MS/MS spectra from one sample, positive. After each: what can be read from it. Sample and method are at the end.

{"spectrum": "F1", "parent_mz": 900.5638, "charge": "1+", "peakList": [[832.599, 3.9], [774.531, 3.3], [650.531, 7.6], [649.515, 17.7], [470.809, 2.4], [341.311, 3.8], [184.076, 9.6, "C12H10NO+"], [146.982, 100.0, "C2H5NaO4P+"], [133.102, 2.5], [109.102, 4.4, "C8H13+"], [97.102, 2.4], [95.086, 4.8, "C7H11+"], [93.071, 2.8], [91.055, 3.0], [86.096, 58.7, "C5H12N+"], [85.102, 3.0], [83.086, 2.8], [81.070, 3.2], [71.086, 9.7, "C5H11+"], [69.070, 2.8], [57.071, 4.6, "C4H9+"], [55.055, 2.5]]}
Result: Best ion formula, uncertain: C49H84NNaO10P+. Another ion of the same compound would help confirm this. tR 6.5 min.

{"spectrum": "F2", "parent_mz": 766.5700, "charge": "1+", "peakList": [[184.074, 100.0, "C5H15NO4P+"], [184.050, 3.2], [146.982, 12.6], [125.001, 3.9], [86.096, 18.4, "C5H12N+"], [71.086, 3.8], [57.070, 4.8, "C4H9+"]]}
Result: Best ion formula, uncertain: C44H81NO7P+. tR 6.5 min.

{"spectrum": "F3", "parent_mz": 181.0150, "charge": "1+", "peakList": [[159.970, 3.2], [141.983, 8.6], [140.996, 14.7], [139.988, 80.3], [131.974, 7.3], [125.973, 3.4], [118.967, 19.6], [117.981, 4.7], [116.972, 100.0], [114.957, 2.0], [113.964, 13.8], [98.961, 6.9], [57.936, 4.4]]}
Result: Likely inorganic or metal-containing ion. tR 6.5 min.

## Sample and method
MS platform: Q Exactive
Preparation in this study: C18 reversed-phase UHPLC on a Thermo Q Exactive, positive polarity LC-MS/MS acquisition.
Run details: method: C18 RP-UHPLC, positive mode, Q Exactive; run type: standard
Data set: ONR HumanStudy
